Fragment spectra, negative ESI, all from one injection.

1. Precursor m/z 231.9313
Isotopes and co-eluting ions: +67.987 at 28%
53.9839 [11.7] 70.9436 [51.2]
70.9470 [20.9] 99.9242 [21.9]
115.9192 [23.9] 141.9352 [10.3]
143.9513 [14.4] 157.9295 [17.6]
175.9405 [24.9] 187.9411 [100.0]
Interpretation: Reads as inorganic or metal-containing ion. Confidence 0.80. Elutes at 1374 s. CE 21.5.

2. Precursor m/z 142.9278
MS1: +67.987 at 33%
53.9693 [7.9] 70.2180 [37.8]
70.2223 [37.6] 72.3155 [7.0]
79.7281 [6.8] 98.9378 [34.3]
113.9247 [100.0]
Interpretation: Reads as inorganic or metal-containing ion. A better scan would help confirm this. Confidence 0.78. Elutes at 1374 s. CE 21.5.

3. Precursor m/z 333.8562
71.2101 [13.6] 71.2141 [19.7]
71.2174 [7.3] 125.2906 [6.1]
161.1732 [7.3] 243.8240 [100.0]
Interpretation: Reads as inorganic or metal-containing ion. A better scan would help confirm this. Confidence 0.78. Elutes at 1375 s. CE 21.5.

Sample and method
Organism: Solanum lycopersicum
Acquired on: Thermo Q Exactive Plus Orbitrap
Run details: method: C30 reversed phase, negative mode; strain: Moneymaker; material: roots; treatment: control (no waterlogging); extract: isopropanol/chloroform/methanol lipid extraction; chromatography: Reversed phase; Thermo Accucore C30 (150 x 2.1mm,2.6um)
Dataset: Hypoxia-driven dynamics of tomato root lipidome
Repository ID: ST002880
